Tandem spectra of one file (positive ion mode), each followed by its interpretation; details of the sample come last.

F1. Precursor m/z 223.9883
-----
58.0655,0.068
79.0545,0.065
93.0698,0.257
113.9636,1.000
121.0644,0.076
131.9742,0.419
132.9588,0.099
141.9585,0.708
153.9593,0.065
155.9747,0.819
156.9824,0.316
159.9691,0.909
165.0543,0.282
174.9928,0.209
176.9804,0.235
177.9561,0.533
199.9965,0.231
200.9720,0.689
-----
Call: Likely inorganic or metal-containing ion. Retention 230 s.

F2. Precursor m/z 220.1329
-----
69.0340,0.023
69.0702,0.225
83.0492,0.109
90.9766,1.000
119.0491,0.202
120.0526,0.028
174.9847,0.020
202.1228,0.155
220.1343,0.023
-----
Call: C13H18NO2+; most likely C13H17NO2 as [M+H]+. No structure assigned. Much of the strong signal is not assigned to this ion. Retention 229 s.

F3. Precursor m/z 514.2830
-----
126.0219,0.966 C2H8NO3S+
157.1016,0.094 C12H13+
159.1167,0.100 C12H15+
199.1484,0.122 C15H19+
208.0637,0.128 C7H14NO4S+
209.1325,0.151 C16H17+
227.1431,0.222 C16H19O+
235.1476,0.157 C18H19+
253.1582,0.166 C18H21O+
307.2410,0.128 C23H31+
317.2263,0.347 C24H29+
335.2364,1.000 C24H31O+
336.2398,0.140
353.2477,0.406 C24H33O2+
371.2583,0.079 C24H35O3+
460.2518,0.348 C26H38NO4S+ (loss of 3 H2O)
478.2616,0.439 C26H40NO5S+ (loss of 2 H2O)
496.2723,0.197 C26H42NO6S+ (loss of H2O)
-----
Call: Tentatively 7-oxo-taurodeoxycholate, CC(CCC(=O)NCCS(=O)(=O)O)C1CCC2C3C(=O)CC4CC(O)CCC4(C)C3CC(O)C12C (C26H43NO7S, [M+H]+). Likely class: Steroids and steroid derivatives. Retention 230 s.
Chance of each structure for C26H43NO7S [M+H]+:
  0.54 7-oxo-taurodeoxycholate, CC(CCC(=O)NCCS(=O)(=O)O)C1CCC2C3C(=O)CC4CC(O)CCC4(C)C3CC(O)C12C
  0.46 not listed

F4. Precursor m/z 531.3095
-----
126.0219,1.000 C2H8NO3S+
199.1480,0.079 C15H19+
208.0635,0.080 C7H14NO4S+
209.1323,0.079
227.1431,0.168 C16H19O+
235.1483,0.095
253.1586,0.111
317.2263,0.228
335.2366,0.714
336.2390,0.095
353.2475,0.324
371.2578,0.098 C24H35O3+
460.2515,0.329 C26H38NO4S+ (loss of H9NO3)
478.2618,0.509 C26H40NO5S+ (loss of 2 H2O + NH3)
479.2654,0.083
496.2724,0.670 C26H42NO6S+ (loss of H2O + NH3)
497.2759,0.092
514.2837,0.070 C26H44NO7S+ (loss of NH3)
-----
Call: Best ion formula, uncertain: C26H47N2O7S+. Likely class: Steroids and steroid derivatives. Retention 230 s.
Chance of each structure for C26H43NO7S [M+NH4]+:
  0.14 CC(CCC(=O)NCCS(=O)(=O)O)C1CCC2C3C(=O)C(O)C4CC(O)CCC4(C)C3CCC12C (in silico)
  0.86 not listed

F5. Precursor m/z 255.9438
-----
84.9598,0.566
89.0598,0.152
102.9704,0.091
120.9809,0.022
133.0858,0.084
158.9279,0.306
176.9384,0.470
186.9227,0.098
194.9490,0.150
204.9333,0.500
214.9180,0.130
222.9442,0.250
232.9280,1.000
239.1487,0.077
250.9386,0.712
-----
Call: Likely inorganic or metal-containing ion. Retention 231 s.

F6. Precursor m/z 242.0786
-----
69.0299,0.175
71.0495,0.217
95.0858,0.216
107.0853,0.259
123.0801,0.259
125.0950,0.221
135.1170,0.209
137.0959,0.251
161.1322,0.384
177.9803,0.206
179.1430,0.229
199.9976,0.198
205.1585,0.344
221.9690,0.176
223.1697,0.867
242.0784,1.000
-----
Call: Best ion formula, uncertain: C12H13NNaO3+. Another ion of the same compound would help confirm this. Retention 230 s.

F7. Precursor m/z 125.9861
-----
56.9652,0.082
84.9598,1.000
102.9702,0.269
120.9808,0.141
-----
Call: Probably not a sample metabolite as such: calcium adduct ion, CaC3H4NO2+. Retention 235 s.

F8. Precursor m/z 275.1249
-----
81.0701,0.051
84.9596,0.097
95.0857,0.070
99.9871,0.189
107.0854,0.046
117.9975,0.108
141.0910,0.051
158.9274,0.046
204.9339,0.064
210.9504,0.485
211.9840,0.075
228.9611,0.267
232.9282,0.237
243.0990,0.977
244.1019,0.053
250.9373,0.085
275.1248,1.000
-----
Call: Best ion formula, uncertain: C14H20NaO4+. Retention 229 s.

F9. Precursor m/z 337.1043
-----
107.0492,0.093 C7H7O+
113.0597,0.214 C6H9O2+
123.1163,0.040
152.1239,0.045
232.9283,0.061
233.7839,0.046
250.9395,0.057
334.7168,0.055
337.1040,1.000 C18H18NaO5+ precursor
-----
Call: C18H18NaO5+; most likely C18H18O5 as [M+Na]+. No structure assigned. This scan alone may not settle the call. Retention 232 s.

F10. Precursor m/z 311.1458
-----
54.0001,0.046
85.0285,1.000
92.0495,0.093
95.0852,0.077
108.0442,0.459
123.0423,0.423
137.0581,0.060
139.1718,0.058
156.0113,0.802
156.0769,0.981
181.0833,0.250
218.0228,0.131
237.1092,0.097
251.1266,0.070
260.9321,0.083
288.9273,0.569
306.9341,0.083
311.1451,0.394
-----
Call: Best ion formula, uncertain: C14H24NaO6+. This spectrum alone may not be enough to confirm it. Retention 232 s.

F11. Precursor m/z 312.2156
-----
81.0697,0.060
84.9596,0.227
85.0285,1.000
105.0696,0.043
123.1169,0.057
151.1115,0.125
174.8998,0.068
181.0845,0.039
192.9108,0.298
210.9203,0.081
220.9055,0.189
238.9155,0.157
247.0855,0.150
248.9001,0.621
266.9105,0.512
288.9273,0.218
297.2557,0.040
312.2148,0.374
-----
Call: By mass alone: 151.1115 C10H15O+, 123.1169 C9H15+, 85.0285 C4H5O2+, 81.0697 C6H9+. Retention 237 s.

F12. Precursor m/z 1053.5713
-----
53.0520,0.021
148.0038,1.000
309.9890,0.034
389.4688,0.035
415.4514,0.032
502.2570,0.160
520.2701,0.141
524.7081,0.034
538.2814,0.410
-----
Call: The ion is C52H90N2NaO14S2+. This scan alone may not settle the call. Retention 228 s.
Chance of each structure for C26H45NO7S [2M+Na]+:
  0.30 Taurocholic acid, CC(CCC(=O)NCCS(=O)(=O)O)C1CCC2C3C(O)CC4CC(O)CCC4(C)C3CC(O)C12C
  0.05 taurohyocholic acid, CC(CCC(=O)NCCS(=O)(=O)O)C1CCC2C3C(O)C(O)C4CC(O)CCC4(C)C3CCC12C
  0.03 CC(CCC(=O)NCCS(=O)(=O)O)C1CCC2C3(O)CCC4CC(O)CCC4(C)C3CC(O)C12C
  0.62 not listed

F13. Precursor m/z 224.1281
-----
57.0340,0.390 C3H5O+
93.0698,0.093 C7H9+
108.0807,1.000 C7H10N+
113.9636,0.216
131.9741,0.109
141.9586,0.156
150.0913,0.280 C9H12NO+ (loss of C3H6O2)
155.9744,0.196
156.9842,0.082
159.9691,0.183
160.9878,0.042
165.0554,0.044 C9H9O3+ (loss of C3H9N)
168.1019,0.868 C9H14NO2+ (loss of C3H4O)
169.1057,0.042
177.9562,0.120
188.1070,0.046 C12H14NO+ (loss of 2 H2O)
200.9724,0.151
224.1282,0.395 C12H18NO3+ precursor
-----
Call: Best ion formula, uncertain: C12H18NO3+. Retention 238 s.

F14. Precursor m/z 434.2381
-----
90.9766,0.073
135.0803,0.117 C9H11O+
181.0858,1.000 C10H13O3+
182.0890,0.070
220.9350,0.031
237.1485,0.416 C14H21O3+
-----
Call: C20H36NO9+; most likely C20H32O9 as [M+NH4]+. No structure assigned. Retention 238 s.

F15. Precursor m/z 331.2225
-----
57.0702,0.041 C4H9+
65.9928,0.029
130.0499,0.202 C5H8NO3+
142.0496,0.381 C6H8NO3+
149.0596,0.786 C9H9O2+
156.0659,0.057 C7H10NO3+
159.0765,0.065 C6H11N2O3+
184.0606,1.000
202.0710,0.137 C8H12NO5+
217.1229,0.040 C14H17O2+
284.9262,0.042
331.2209,0.240 C16H31N2O5+ precursor
-----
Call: C16H31N2O5+; most likely C16H30N2O5 as [M+H]+. No structure assigned. Likely class: Carboxylic acids and derivatives. This scan alone may not settle the call. Retention 242 s.

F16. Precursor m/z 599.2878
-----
72.0728,0.052
88.9513,0.054
95.1296,0.058
225.1030,0.094 C14H13N2O+
228.2504,0.064
267.1129,0.275 C16H15N2O2+
285.1224,0.127 C16H17N2O3+
296.1283,0.111 C18H18NO3+
299.1370,1.000 C14H21NO6+•
300.1405,0.223
313.1548,0.145 C18H21N2O3+
524.0814,0.071
582.2616,0.110 C34H36N3O6+ (loss of NH3)
-----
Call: Tentatively C=CC1=C(C)C(=Cc2[nH]c(Cc3[nH]c(C=C4NC(=O)C(C)=C4C=C)c(C)c3CCC(=O)O)c(CCC(=O)OC)c2C)NC1=O or a related isomer (C34H38N4O6, [M+H]+). Likely class: Tetrapyrroles and derivatives. Retention 240 s.
Chance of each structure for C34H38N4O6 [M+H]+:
  0.07 C=CC1=C(C)C(=Cc2[nH]c(Cc3[nH]c(C=C4NC(=O)C(C)=C4C=C)c(C)c3CCC(=O)O)c(CCC(=O)OC)c2C)NC1=O
  0.04 C=CC1=C(C)C(=O)NC1=Cc1[nH]c(Cc2[nH]c(C=C3NC(=O)C(C)=C3C=C)c(C)c2CCC(=O)OC)c(CCC(=O)O)c1C
  0.89 not listed

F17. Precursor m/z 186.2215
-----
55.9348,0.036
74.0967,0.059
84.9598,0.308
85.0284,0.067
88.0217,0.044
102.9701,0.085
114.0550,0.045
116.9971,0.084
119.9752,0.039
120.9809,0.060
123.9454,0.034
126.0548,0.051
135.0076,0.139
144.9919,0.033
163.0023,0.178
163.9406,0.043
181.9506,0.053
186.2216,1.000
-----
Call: Best ion formula, uncertain: C12H28N+. This spectrum alone may not be enough to confirm it. Retention 232 s.

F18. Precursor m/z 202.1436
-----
114.1277,1.000 C7H16N+ (loss of C3H4O3)
115.1310,0.022
156.1383,0.138 C9H18NO+ (loss of CH2O2)
160.1332,0.168 C8H18NO2+ (loss of C2H2O)
-----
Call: Likely N-Acetylaminooctanoic acid, CCCCCCC(NC(C)=O)C(=O)O (C10H19NO3, [M+H]+). Likely class: Carboxylic acids and derivatives. Retention 231 s.
Chance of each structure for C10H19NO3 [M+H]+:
  0.73 N-Acetylaminooctanoic acid, CCCCCCC(NC(C)=O)C(=O)O
  0.27 not listed

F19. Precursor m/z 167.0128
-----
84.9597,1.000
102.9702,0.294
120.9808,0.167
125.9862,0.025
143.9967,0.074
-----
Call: Likely inorganic or metal-containing ion. Retention 232 s.

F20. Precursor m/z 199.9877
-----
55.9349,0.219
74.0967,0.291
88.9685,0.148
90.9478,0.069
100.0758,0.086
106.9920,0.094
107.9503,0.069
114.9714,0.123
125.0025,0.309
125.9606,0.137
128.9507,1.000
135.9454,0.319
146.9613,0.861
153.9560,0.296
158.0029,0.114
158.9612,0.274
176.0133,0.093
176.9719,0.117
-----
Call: Likely inorganic or metal-containing ion. Retention 233 s.

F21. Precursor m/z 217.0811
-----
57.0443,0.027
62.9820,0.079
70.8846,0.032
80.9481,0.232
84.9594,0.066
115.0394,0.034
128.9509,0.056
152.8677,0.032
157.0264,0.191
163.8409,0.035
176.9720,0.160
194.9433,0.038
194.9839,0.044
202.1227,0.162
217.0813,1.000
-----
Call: By mass alone: 115.0394 C5H7O3+, 57.0443 C2H5N2+. Retention 239 s.

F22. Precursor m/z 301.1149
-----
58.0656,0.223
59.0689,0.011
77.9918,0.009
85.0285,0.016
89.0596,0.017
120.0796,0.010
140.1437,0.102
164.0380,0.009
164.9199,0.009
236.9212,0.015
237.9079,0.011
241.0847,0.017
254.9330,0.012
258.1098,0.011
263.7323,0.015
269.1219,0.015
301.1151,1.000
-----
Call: By mass alone: 89.0596 C4H9O2+, 85.0285 C4H5O2+, 58.0656 C3H8N+. Retention 229 s.

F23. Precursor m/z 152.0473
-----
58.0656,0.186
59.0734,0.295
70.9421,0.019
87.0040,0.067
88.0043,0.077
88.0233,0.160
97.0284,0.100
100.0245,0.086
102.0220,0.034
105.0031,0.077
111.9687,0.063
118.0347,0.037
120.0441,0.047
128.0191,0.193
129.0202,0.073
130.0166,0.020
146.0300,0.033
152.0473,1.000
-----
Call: By mass alone: 97.0284 C5H5O2+, 58.0656 C3H8N+. Retention 239 s.

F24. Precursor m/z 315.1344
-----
105.0337,0.213 C7H5O+
119.9676,0.023
149.0598,1.000 C9H9O2+
150.0630,0.031
227.1182,0.159 C14H15N2O+ (loss of C3H4O3)
232.9283,0.148
250.9380,0.102
264.7774,0.025
269.1283,0.038
287.1378,0.057 C16H19N2O3+ (loss of CO)
297.1214,0.042
-----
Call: C17H19N2O4+; most likely C17H18N2O4 as [M+H]+. No structure assigned. This scan alone may not settle the call. Retention 229 s.
Chance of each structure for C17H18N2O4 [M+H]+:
  0.16 C=CC1=C(C)C(=O)NC1=Cc1[nH]c(C=O)c(CCC(=O)O)c1C
  0.07 C=CC1=C(C)C(=Cc2[nH]c(C=O)c(CCC(=O)O)c2C)NC1=O
  0.77 not listed

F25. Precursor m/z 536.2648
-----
126.0216,0.034
128.0174,0.033
148.0038,1.000
393.2386,0.068
411.2503,0.385 C24H36NaO4+
412.2534,0.043
500.2413,0.039
518.2543,0.125 C26H41NNaO6S+ (loss of H2O)
536.2642,0.130 C26H43NNaO7S+ precursor
-----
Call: Tentatively CC(CCC(=O)NCCS(=O)(=O)O)C1CCC2C3C(O)CC4CC(O)CCC4(C)C3CC(=O)C12C or a related isomer (C26H43NO7S, [M+Na]+). Likely class: Steroids and steroid derivatives. Retention 231 s.
